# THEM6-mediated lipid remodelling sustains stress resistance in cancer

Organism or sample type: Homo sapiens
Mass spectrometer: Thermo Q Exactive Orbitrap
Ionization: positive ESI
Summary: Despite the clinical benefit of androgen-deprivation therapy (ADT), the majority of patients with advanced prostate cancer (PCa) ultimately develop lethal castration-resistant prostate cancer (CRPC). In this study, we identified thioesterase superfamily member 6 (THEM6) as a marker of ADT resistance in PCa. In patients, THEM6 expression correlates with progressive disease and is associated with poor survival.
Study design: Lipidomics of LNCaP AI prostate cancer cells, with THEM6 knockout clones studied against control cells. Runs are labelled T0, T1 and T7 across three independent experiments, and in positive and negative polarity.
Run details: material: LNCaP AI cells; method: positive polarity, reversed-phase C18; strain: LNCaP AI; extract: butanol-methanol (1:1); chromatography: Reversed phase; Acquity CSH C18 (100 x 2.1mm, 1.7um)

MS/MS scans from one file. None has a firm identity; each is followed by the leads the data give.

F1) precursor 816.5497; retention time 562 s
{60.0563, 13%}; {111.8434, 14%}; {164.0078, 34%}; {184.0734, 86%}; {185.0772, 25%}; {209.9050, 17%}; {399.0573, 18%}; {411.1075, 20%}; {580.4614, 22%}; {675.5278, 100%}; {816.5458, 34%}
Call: Tentative composition C45H80NNaO8P+. This ion alone may not settle the call.

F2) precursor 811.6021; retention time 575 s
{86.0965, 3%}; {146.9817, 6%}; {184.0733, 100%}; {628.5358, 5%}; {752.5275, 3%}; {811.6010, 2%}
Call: Tentative composition C44H86NNaO8P+. What was isolated is the M+1 isotope of that ion. (p = 0.86)

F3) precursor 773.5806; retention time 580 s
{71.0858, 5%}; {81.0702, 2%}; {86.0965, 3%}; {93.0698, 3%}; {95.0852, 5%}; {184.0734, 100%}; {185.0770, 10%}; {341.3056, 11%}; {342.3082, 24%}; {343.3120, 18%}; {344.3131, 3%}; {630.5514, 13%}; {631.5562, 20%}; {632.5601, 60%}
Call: Neutral losses: C2H8NO4P to 632.5601. By mass alone: 71.0858 C5H11+.

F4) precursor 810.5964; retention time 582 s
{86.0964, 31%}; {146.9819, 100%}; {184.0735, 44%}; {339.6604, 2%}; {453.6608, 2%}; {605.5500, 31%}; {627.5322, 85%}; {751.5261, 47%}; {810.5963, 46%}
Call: Tentative composition C44H86NNaO8P+. This scan alone may not settle the call. (p = 0.86).
Peaks:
  810.5963 C44H86NNaO8P+ precursor
  751.5261 C41H77NaO8P+ loss of C3H9N
  146.9819 C2H5NaO4P+
  86.0964 C5H12N+

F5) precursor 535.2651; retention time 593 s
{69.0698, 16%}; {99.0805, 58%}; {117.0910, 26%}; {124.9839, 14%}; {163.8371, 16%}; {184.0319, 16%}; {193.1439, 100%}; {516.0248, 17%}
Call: By mass alone: 117.0910 C6H13O2+, 99.0805 C6H11O+, 69.0698 C5H9+. Candidate ion formulas, none certain: C27H39N2O9+, score 0.26.

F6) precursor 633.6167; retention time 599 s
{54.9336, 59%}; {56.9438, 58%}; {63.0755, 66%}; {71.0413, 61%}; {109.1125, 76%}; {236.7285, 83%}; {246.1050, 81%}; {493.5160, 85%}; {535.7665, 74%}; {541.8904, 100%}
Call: Reads as inorganic or metal-containing ion. (p = 0.65)

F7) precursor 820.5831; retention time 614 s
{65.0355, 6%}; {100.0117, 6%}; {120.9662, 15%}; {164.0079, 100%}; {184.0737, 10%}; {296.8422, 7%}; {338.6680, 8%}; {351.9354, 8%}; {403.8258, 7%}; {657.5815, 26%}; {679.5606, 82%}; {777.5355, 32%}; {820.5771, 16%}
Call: The ion is C45H84NNaO8P+.

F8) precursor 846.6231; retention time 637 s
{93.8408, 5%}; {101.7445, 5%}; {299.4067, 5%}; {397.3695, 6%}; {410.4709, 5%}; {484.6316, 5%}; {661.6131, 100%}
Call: Tentative composition C46H89NO10P+. Class: Glycerophospholipids. (p = 0.89).
Peaks:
  661.6131 C43H81O4+
  410.4709 C28H60N+
  397.3695 C25H49O3+

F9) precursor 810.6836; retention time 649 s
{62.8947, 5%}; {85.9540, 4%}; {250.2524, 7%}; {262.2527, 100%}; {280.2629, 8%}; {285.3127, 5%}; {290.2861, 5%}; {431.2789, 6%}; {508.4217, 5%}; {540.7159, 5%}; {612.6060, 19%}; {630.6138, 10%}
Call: Probably HexCer 42:2;O2, C48H91NO8, as [M+H]+. (p = 0.86).
Peaks:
  508.4217 C27H58NO7+
  431.2789 C26H39O5+
  280.2629 C18H34NO+
  262.2527 C18H32N+
  250.2524 C17H32N+

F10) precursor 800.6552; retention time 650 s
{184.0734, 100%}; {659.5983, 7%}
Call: Probably PC O-38:2, C46H90NO7P, as [M+H]+. (p = 0.81).
Peaks:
  659.5983 C43H79O4+
  184.0734 C5H15NO4P+

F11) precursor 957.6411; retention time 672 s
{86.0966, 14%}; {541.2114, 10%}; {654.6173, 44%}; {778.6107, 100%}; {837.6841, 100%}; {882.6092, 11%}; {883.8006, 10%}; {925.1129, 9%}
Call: Neutral losses: C2H5NO2 to 882.6092. By mass alone: 86.0966 C5H12N+.

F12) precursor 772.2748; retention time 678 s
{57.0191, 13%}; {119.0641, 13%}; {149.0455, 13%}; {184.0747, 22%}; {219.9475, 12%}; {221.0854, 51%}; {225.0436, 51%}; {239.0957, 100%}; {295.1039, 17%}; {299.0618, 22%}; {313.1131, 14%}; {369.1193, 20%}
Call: Reads as siloxane background ion. (p = 0.95)

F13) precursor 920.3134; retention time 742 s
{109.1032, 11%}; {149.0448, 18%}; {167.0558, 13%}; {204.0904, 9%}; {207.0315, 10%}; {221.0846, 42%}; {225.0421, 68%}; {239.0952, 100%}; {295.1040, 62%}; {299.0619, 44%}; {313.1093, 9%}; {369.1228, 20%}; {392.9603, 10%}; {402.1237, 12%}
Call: Reads as siloxane background ion. (p = 0.95)

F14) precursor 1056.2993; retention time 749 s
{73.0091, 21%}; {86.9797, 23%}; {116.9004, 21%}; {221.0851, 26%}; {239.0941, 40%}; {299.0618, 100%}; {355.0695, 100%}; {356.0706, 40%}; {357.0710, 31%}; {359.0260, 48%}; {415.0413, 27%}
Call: Reads as siloxane background ion. (p = 0.95)

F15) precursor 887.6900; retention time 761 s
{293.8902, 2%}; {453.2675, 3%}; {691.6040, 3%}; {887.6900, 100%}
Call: The ion is C59H92NaO4+. This ion alone may not settle the call.

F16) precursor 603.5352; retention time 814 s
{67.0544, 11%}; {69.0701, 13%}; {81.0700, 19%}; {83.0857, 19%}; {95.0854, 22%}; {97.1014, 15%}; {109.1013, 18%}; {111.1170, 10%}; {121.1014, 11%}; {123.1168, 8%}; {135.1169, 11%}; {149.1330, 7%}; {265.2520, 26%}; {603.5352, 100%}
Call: Ion C39H71O4+, likely [M+H-H2O]+ of C39H72O5; structure open. (p = 0.90).
Peaks:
  603.5352 C39H71O4+ precursor
  265.2520 C18H33O+
  149.1330 C11H17+
  135.1169 C10H15+
  123.1168 C9H15+
  121.1014 C9H13+
  111.1170 C8H15+
  109.1013 C8H13+
  97.1014 C7H13+
  95.0854 C7H11+
  83.0857 C6H11+
  81.0700 C6H9+
  69.0701 C5H9+
  67.0544 C5H7+

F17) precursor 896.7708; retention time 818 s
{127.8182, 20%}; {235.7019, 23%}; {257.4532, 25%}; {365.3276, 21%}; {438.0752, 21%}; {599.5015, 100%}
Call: The ion is C57H102NO6+. Class: Glycerolipids. (p = 1.00).
Peaks:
  599.5015 C39H67O4+

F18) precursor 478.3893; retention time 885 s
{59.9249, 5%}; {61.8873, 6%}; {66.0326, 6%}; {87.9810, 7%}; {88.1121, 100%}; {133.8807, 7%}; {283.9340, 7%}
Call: Tentative composition C29H52NO4+. (p = 0.81).
Peaks:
  88.1121 C5H14N+

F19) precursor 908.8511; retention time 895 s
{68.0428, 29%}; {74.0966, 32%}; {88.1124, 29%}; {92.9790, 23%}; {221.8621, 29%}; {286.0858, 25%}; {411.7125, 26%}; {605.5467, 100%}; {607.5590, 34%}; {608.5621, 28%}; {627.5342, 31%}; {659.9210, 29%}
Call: By mass alone: 88.1124 C5H14N+, 74.0966 C4H12N+.
